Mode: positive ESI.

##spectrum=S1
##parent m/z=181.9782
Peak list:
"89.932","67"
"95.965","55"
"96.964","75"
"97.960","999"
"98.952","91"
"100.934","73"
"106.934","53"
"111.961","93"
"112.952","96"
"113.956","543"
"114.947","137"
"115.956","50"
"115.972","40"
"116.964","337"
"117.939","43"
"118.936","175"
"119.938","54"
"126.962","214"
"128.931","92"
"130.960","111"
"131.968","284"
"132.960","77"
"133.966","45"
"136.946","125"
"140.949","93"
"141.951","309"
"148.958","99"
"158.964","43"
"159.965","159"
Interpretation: Likely inorganic or metal-containing ion. RT 12.8 min.

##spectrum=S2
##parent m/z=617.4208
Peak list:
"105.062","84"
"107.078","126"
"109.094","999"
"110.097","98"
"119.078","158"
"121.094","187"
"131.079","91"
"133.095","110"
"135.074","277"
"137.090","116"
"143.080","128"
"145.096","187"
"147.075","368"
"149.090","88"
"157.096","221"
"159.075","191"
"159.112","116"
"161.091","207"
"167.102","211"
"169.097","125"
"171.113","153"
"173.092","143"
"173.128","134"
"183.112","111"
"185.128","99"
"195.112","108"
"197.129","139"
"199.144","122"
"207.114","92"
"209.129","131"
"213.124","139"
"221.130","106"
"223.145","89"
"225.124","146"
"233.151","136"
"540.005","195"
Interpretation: Ion formula probably C40H57O5+. This scan alone may not settle the call. Much of the strong signal is not assigned to this ion. RT 7.5 min.

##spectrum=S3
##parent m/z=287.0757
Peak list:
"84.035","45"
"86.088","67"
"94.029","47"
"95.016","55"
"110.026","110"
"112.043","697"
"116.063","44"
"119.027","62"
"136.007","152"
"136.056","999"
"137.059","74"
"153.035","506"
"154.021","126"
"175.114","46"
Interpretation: Ion formula probably C11H12N4NaO4+. This ion alone may not settle the call. Much of the strong signal is not assigned to this ion. RT 1.3 min.

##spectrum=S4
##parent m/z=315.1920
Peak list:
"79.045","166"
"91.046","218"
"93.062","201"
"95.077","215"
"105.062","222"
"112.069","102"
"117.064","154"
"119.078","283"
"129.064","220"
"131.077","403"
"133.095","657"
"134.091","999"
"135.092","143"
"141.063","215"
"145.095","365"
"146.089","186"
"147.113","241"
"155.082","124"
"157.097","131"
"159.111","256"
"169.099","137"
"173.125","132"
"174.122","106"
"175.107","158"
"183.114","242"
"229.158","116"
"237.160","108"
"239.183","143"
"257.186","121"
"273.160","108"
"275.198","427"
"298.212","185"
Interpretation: Ion formula probably C18H28NaO3+. This ion alone may not settle the call. Much of the strong signal is not assigned to this ion. RT 6.4 min.

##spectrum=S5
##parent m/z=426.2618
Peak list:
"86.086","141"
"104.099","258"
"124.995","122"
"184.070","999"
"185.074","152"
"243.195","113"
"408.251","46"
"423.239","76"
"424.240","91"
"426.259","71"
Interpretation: Ion formula probably C19H41NO7P+. RT 5.4 min.

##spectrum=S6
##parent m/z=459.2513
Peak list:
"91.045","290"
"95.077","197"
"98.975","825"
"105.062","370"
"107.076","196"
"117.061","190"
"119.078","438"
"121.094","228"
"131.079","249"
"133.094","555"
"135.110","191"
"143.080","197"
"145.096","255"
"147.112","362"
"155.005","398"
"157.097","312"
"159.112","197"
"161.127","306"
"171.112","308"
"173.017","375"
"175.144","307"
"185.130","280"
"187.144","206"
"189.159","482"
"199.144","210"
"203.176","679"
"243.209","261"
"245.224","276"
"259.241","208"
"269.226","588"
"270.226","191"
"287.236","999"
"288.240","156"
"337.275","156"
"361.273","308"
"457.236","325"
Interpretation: A weak lead: LPA 20:4, C23H39O7P, [M+H]+. Much of the strong signal is not assigned to this ion. RT 7.3 min.

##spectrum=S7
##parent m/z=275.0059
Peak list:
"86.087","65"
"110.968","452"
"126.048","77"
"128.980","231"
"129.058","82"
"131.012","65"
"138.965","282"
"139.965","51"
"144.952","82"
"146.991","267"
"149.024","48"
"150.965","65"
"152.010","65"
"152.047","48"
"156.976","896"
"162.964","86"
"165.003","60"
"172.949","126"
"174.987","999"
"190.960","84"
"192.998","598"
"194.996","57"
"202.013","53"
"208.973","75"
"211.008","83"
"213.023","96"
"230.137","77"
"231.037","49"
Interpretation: Likely metal adduct ion. This scan alone may not settle the call. RT 1.0 min.

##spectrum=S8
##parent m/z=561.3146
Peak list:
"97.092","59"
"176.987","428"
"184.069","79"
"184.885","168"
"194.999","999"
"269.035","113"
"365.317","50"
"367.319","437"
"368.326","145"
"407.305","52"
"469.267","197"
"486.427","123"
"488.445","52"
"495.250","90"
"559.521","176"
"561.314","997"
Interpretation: Ion formula C26H51NaO9P+; adduct and structure open. RT 9.0 min.

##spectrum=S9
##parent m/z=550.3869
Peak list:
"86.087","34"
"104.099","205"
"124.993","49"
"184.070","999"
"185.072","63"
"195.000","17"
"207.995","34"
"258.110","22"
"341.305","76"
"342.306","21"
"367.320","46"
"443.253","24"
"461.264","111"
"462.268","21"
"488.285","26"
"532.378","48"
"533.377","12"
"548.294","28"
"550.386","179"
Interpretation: Ion formula C28H57NO7P+; adduct and structure open. This scan alone may not settle the call. RT 7.4 min.

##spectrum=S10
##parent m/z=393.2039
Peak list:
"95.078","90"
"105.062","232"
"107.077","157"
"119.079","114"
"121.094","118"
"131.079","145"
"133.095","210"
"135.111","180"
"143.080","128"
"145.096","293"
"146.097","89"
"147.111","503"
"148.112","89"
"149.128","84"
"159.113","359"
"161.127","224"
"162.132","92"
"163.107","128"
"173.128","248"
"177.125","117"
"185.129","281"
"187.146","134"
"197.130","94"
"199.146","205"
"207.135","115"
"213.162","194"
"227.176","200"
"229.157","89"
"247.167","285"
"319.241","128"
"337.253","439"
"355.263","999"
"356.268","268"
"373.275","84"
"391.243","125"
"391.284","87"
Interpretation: Small ions: 163.107 C6H15N2O3+, 149.128 C6H17N2O2+. Formula: undetermined. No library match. RT 6.0 min.

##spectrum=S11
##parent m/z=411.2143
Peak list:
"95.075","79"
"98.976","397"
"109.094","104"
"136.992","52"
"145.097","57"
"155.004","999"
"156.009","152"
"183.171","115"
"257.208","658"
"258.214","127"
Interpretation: A weak lead: LPG 12:0, C18H37O9P, [M+H-H2O]+. RT 6.0 min.

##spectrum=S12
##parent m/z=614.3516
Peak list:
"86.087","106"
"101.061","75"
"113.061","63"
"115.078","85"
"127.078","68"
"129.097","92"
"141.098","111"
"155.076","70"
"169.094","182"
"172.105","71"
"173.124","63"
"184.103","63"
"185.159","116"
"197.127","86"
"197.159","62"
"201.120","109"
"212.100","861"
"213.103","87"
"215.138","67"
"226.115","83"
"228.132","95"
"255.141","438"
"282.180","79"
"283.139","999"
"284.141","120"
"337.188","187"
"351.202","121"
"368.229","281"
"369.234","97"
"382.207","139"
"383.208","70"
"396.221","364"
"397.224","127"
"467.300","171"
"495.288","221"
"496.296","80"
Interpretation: Ion formula probably C27H48N7O9+. RT 3.7 min.
Peak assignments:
  226.115: C5H16N5O5+
  228.132: C5H18N5O5+
  255.141: C6H19N6O5+
  496.296: C20H42N5O9+

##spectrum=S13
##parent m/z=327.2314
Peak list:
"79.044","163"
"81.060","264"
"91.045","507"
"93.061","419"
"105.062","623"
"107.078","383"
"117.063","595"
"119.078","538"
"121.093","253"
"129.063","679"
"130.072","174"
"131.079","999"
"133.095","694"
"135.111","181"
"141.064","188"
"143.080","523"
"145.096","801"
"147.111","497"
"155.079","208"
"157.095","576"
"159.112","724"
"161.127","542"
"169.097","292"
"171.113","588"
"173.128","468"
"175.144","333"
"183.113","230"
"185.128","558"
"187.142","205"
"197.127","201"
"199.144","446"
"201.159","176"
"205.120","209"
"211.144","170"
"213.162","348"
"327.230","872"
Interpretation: Ion formula C22H31O2+; adduct and structure open. Much of the strong signal is not assigned to this ion. RT 6.9 min.

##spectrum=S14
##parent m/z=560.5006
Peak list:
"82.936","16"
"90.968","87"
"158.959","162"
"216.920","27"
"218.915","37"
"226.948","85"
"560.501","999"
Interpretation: Likely inorganic or metal-containing ion. RT 11.0 min.

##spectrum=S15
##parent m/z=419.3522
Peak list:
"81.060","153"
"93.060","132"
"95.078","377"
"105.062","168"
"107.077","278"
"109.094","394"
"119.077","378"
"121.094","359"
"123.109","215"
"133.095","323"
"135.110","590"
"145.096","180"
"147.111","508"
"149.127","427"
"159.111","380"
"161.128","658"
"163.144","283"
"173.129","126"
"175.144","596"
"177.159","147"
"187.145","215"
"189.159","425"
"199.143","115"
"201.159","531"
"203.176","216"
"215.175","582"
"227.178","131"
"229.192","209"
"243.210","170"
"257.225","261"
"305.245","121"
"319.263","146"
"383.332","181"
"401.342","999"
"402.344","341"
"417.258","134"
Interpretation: Likely formula C27H46O3 ([M+H]+, ion C27H47O3+). Much of the strong signal is not assigned to this ion. RT 6.5 min.

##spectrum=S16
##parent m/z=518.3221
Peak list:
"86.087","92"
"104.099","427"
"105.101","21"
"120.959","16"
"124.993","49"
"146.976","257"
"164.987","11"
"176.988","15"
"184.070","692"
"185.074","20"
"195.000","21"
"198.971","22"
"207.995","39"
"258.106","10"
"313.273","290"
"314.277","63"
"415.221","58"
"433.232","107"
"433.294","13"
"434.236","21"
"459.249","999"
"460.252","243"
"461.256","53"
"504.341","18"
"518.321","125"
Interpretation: A weak lead: LPC 16:0, C24H50NO7P, [M+Na]+. RT 6.8 min.

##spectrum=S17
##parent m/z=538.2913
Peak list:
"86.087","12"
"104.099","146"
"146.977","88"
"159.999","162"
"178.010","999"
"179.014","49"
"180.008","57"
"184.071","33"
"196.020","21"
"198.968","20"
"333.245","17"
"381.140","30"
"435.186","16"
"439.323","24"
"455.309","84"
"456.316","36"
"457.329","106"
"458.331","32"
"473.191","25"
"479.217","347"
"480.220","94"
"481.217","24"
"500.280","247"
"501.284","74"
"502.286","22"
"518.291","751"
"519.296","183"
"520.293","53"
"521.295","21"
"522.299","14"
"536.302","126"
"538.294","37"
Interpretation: Likely formula C26H46NO7P ([M+Na]+, ion C26H46NNaO7P+). This scan alone may not settle the call. RT 6.0 min.
Peak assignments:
  479.217: C23H37NaO7P+ (loss of C3H9N)
  500.280: C25H43NO7P+ (loss of CH3Na)
  538.294: C26H46NNaO7P+ precursor

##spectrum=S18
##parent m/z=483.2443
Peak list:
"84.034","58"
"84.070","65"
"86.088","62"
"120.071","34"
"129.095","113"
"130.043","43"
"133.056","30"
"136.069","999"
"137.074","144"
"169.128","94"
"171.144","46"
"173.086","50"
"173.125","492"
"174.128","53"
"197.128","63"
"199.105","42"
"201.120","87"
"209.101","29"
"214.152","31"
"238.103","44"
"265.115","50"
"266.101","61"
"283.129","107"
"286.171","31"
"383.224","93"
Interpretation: Ion formula C20H36N4NaO8+; adduct and structure open. This ion alone may not settle the call. RT 3.5 min.

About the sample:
Sample origin: Kyphosus vaigiensis
MS platform: maXis
Preparation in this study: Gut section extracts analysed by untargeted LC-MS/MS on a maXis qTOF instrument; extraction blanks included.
Treatment: Sargassum diet
Material: gut (foregut or midgut)
Setting: farmed
Dataset: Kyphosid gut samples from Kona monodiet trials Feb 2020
